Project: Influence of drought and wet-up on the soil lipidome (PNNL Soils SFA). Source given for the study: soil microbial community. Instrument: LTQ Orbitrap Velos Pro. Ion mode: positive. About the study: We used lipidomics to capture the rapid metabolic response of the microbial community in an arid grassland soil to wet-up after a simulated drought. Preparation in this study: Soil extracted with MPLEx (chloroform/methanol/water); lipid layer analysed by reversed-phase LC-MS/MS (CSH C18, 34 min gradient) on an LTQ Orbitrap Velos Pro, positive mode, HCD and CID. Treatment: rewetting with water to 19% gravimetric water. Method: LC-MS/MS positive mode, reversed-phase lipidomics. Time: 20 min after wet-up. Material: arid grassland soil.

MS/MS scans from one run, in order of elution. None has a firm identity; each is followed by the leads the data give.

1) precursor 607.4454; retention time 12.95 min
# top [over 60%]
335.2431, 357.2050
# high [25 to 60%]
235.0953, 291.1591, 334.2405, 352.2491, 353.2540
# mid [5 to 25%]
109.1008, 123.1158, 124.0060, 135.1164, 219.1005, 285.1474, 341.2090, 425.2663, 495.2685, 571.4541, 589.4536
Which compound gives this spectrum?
Low-mass fragments fit 135.1164 C10H15+, 123.1158 C9H15+, 109.1008 C8H13+. Ranked ion formulas (unconfirmed): C38H59N2O4+, score 0.11. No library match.

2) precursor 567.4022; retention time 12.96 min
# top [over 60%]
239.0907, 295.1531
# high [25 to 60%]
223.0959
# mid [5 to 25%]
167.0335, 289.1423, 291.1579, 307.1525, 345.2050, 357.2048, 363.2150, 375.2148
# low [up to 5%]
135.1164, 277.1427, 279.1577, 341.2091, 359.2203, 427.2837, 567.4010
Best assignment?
Tentatively Furoadhyperforin B, CCC(C)C(=O)C12C(=O)C3=C(OC(C(C)(C)O)C3)C(CC=C(C)C)(CC(CC=C(C)C)C1(C)CCC=C(C)C)C2=O or a related isomer (C36H54O5, [M+H]+). Likely class: Prenol lipids. (p = 0.52).
Peak formulas, by exact mass: 567.4010: C36H55O5+ (precursor); 375.2148: C22H31O5+; 363.2150: C21H31O5+; 357.2048: C22H29O4+; 345.2050: C21H29O4+; 307.1525: C17H23O5+; 295.1531: C16H23O5+; 291.1579: C17H23O4+; 289.1423: C17H21O4+; 279.1577: C16H23O4+; 239.0907: C12H15O5+; 223.0959: C12H15O4+; 167.0335: C8H7O4+

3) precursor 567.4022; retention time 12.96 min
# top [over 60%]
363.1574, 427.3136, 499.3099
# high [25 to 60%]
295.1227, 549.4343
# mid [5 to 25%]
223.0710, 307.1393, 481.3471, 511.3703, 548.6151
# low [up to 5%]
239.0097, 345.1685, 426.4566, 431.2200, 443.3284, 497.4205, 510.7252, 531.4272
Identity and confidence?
Ion formula probably C36H55O5+. A better scan would help confirm this. Some main peaks are unassigned, so the spectrum may be mixed.

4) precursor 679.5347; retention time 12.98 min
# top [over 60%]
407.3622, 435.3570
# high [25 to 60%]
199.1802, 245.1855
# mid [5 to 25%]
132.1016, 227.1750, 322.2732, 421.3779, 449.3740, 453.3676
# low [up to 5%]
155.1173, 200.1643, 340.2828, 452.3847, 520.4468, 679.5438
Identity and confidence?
Ion formula probably C38H71N4O6+. (p = 0.58).
Peak formulas, by exact mass: 453.3676: C26H49N2O4+; 449.3740: C27H49N2O3+; 435.3570: C26H47N2O3+; 421.3779: C26H49N2O2+; 407.3622: C25H47N2O2+; 340.2828: C20H38NO3+; 322.2732: C20H36NO2+; 245.1855: C12H25N2O3+; 227.1750: C12H23N2O2+; 200.1643: C11H22NO2+; 199.1802: C11H23N2O+; 132.1016: C6H14NO2+

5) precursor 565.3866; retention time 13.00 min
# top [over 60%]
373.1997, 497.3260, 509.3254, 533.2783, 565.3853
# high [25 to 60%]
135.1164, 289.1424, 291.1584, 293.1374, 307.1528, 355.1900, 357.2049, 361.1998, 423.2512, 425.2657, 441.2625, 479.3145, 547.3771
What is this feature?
C36H53O5+; most likely C36H52O5 as [M+H]+. No structure assigned. Likely class: Prenol lipids. (p = 0.73).
Peak formulas, by exact mass: 565.3853: C36H53O5+ (precursor); 547.3771: C36H51O4+; 509.3254: C32H45O5+; 497.3260: C31H45O5+; 479.3145: C31H43O4+; 441.2625: C27H37O5+; 425.2657: C27H37O4+; 423.2512: C27H35O4+; 373.1997: C22H29O5+; 361.1998: C21H29O5+; 357.2049: C22H29O4+; 355.1900: C22H27O4+; 307.1528: C17H23O5+; 293.1374: C16H21O5+; 291.1584: C17H23O4+; 289.1424: C17H21O4+; 135.1164: C10H15+

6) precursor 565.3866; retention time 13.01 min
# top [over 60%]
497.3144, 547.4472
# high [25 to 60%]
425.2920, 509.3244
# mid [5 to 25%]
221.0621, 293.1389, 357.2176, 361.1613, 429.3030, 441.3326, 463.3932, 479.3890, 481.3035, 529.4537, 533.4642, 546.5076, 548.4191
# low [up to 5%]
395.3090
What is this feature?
The ion is C36H53O5+. A better scan would help confirm this. Some main peaks are unassigned, so the spectrum may be mixed.

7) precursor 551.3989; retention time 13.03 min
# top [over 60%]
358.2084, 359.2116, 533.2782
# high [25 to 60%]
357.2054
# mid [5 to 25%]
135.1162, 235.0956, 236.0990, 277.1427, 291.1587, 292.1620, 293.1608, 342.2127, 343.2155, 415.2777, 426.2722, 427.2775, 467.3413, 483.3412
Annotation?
Ion formula probably C36H53O4+. The selected precursor is its M+2 isotope peak.

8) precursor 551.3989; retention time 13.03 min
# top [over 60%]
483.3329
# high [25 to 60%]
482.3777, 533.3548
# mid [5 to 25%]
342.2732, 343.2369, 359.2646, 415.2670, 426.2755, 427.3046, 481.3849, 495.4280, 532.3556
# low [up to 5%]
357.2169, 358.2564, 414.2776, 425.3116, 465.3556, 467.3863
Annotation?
Ion formula probably C36H53O4+. The selected precursor is its M+2 isotope peak.

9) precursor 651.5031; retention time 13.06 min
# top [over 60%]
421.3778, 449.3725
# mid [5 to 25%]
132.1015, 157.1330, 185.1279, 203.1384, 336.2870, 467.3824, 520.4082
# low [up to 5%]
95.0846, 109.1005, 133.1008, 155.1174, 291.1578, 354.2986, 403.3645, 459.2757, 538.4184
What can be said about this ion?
Low-mass fragments fit 157.1330 C8H17N2O+, 132.1015 C6H14NO2+. Formula: undetermined. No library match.

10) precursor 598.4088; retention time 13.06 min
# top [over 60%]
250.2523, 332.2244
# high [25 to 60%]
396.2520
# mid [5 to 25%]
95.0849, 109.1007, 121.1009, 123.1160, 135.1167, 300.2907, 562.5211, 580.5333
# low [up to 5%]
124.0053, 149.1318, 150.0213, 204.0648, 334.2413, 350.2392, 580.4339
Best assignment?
Low-mass fragments fit 135.1167 C10H15+, 123.1160 C9H15+, 121.1009 C9H13+, 109.1007 C8H13+, 95.0849 C7H11+. Formula: undetermined. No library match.

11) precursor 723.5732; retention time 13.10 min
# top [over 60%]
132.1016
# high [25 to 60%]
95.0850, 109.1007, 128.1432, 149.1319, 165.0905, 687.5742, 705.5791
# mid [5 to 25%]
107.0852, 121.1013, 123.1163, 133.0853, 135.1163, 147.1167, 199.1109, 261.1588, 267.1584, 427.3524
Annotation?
Low-mass fragments fit 149.1319 C11H17+, 147.1167 C11H15+, 135.1163 C10H15+, 133.0853 C6H13O3+, 132.1016 C6H14NO2+, 128.1432 C8H18N+, 123.1163 C9H15+, 121.1013 C9H13+, 109.1007 C8H13+, 107.0852 C8H11+, 95.0850 C7H11+. Often a marker: 133.0853 (polyethylene glycol unit); isomers are possible. Formula: undetermined. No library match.

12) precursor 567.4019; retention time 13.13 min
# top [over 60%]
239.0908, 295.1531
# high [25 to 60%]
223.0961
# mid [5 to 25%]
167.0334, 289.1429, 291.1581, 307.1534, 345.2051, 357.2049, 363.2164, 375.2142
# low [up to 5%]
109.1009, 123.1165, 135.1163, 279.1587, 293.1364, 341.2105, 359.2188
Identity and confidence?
Tentatively Furoadhyperforin B, CCC(C)C(=O)C12C(=O)C3=C(OC(C(C)(C)O)C3)C(CC=C(C)C)(CC(CC=C(C)C)C1(C)CCC=C(C)C)C2=O or a related isomer (C36H54O5, [M+H]+). Likely class: Prenol lipids. (p = 0.52).
Peak formulas, by exact mass: 375.2142: C22H31O5+; 363.2164: C21H31O5+; 357.2049: C22H29O4+; 345.2051: C21H29O4+; 307.1534: C17H23O5+; 295.1531: C16H23O5+; 291.1581: C17H23O4+; 289.1429: C17H21O4+; 239.0908: C12H15O5+; 223.0961: C12H15O4+; 167.0334: C8H7O4+; 135.1163: C10H15+

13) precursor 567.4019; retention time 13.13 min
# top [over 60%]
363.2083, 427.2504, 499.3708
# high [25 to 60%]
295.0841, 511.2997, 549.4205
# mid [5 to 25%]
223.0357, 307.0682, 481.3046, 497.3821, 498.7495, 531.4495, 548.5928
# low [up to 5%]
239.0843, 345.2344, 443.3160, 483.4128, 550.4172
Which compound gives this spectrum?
The ion is C36H55O5+. A better scan would help confirm this. Some main peaks are unassigned, so the spectrum may be mixed.

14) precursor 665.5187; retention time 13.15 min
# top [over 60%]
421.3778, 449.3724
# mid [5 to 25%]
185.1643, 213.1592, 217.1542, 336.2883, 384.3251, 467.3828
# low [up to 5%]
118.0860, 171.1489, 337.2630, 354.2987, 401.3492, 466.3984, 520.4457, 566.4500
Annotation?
Ion formula probably C37H69N4O6+. (p = 0.63).
Peak formulas, by exact mass: 467.3828: C27H51N2O4+; 449.3724: C27H49N2O3+; 421.3778: C26H49N2O2+; 384.3251: C26H42NO+; 354.2987: C21H40NO3+; 336.2883: C21H38NO2+; 217.1542: C10H21N2O3+; 213.1592: C11H21N2O2+; 185.1643: C10H21N2O+

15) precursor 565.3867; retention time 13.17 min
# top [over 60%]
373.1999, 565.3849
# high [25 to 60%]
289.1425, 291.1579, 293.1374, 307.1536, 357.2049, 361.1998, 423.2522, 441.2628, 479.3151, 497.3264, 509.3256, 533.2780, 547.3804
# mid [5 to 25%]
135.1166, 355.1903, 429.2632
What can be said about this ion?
C36H53O5+; most likely C36H52O5 as [M+H]+. No structure assigned. Likely class: Prenol lipids. (p = 0.73).
Peak formulas, by exact mass: 565.3849: C36H53O5+ (precursor); 509.3256: C32H45O5+; 497.3264: C31H45O5+; 479.3151: C31H43O4+; 441.2628: C27H37O5+; 429.2632: C26H37O5+; 423.2522: C27H35O4+; 373.1999: C22H29O5+; 361.1998: C21H29O5+; 357.2049: C22H29O4+; 355.1903: C22H27O4+; 307.1536: C17H23O5+; 293.1374: C16H21O5+; 291.1579: C17H23O4+; 289.1425: C17H21O4+; 135.1166: C10H15+

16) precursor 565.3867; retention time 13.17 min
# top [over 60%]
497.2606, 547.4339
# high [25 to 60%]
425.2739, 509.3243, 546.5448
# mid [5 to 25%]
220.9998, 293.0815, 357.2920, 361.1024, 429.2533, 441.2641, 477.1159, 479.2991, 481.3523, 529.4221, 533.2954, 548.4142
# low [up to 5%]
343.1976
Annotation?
The ion is C36H53O5+. A better scan would help confirm this. Some main peaks are unassigned, so the spectrum may be mixed.

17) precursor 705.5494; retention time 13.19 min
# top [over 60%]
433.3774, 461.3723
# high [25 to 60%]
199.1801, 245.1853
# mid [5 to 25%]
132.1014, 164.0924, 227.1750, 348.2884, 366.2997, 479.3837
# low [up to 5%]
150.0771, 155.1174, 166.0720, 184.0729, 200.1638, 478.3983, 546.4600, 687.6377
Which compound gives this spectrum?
Low-mass fragments fit 164.0924 C7H10N5+, 132.1014 C6H14NO2+. Formula: undetermined. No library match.

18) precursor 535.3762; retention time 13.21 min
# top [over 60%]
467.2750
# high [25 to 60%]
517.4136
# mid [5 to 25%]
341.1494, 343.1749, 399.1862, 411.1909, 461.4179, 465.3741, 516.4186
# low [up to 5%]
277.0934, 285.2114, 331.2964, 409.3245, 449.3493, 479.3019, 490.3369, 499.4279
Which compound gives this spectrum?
Ion formula probably C35H51O4+. A better scan would help confirm this. Some main peaks are unassigned, so the spectrum may be mixed.

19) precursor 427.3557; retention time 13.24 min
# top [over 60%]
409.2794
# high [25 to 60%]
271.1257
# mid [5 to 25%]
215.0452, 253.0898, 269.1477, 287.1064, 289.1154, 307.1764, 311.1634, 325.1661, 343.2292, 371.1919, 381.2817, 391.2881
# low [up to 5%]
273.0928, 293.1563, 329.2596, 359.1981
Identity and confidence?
The ion is C29H47O2+. A better scan would help confirm this. Some main peaks are unassigned, so the spectrum may be mixed.

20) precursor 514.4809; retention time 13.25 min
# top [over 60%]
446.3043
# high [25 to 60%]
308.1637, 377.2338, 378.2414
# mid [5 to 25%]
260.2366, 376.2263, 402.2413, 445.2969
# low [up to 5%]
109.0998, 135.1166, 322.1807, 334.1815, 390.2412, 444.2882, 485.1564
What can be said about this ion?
Ion formula probably C31H64NO4+. A better scan would help confirm this. Some main peaks are unassigned, so the spectrum may be mixed.

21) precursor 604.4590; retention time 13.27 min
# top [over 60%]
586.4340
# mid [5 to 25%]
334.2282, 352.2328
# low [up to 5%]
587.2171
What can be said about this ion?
The ion is C33H66NO6S+. A better scan would help confirm this. Some main peaks are unassigned, so the spectrum may be mixed.

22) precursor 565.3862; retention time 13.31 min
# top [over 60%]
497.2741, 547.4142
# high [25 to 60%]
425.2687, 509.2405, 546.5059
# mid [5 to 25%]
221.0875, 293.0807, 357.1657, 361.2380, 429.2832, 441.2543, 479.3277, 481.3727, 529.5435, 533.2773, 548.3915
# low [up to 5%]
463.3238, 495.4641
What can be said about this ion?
The ion is C36H53O5+. A better scan would help confirm this. Some main peaks are unassigned, so the spectrum may be mixed.

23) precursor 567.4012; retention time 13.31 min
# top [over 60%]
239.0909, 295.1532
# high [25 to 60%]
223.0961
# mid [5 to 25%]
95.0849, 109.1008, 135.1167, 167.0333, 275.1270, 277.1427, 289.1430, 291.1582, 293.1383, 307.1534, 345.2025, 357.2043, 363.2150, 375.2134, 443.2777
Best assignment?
Tentatively Furoadhyperforin B, CCC(C)C(=O)C12C(=O)C3=C(OC(C(C)(C)O)C3)C(CC=C(C)C)(CC(CC=C(C)C)C1(C)CCC=C(C)C)C2=O or a related isomer (C36H54O5, [M+H]+). Likely class: Prenol lipids. (p = 0.52).
Peak formulas, by exact mass: 443.2777: C27H39O5+; 363.2150: C21H31O5+; 357.2043: C22H29O4+; 307.1534: C17H23O5+; 295.1532: C16H23O5+; 293.1383: C16H21O5+; 291.1582: C17H23O4+; 289.1430: C17H21O4+; 277.1427: C16H21O4+; 275.1270: C16H19O4+; 239.0909: C12H15O5+; 223.0961: C12H15O4+; 167.0333: C8H7O4+; 135.1167: C10H15+; 109.1008: C8H13+; 95.0849: C7H11+

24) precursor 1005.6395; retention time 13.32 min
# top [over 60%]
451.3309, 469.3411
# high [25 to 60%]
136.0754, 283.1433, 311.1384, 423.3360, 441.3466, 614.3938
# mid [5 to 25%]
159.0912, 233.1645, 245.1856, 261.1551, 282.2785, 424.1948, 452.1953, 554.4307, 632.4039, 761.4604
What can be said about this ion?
Low-mass fragments fit 159.0912 C10H11N2+, 136.0754 C8H10NO+. Often a marker: 159.0912 (tryptophan immonium), 136.0754 (tyrosine immonium); isomers are possible. Formula: undetermined. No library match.

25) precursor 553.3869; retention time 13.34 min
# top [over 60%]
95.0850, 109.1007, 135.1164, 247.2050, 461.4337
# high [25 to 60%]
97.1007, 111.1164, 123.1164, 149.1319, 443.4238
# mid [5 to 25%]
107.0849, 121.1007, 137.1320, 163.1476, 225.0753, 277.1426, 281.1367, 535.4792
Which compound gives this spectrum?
C35H53O5+; most likely C35H52O5 as [M+H]+. No structure assigned. (p = 0.77).
Peak formulas, by exact mass: 281.1367: C15H21O5+; 277.1426: C16H21O4+; 247.2050: C17H27O+; 225.0753: C11H13O5+; 163.1476: C12H19+; 149.1319: C11H17+; 137.1320: C10H17+; 135.1164: C10H15+; 123.1164: C9H15+; 121.1007: C9H13+; 111.1164: C8H15+; 109.1007: C8H13+; 107.0849: C8H11+; 97.1007: C7H13+; 95.0850: C7H11+
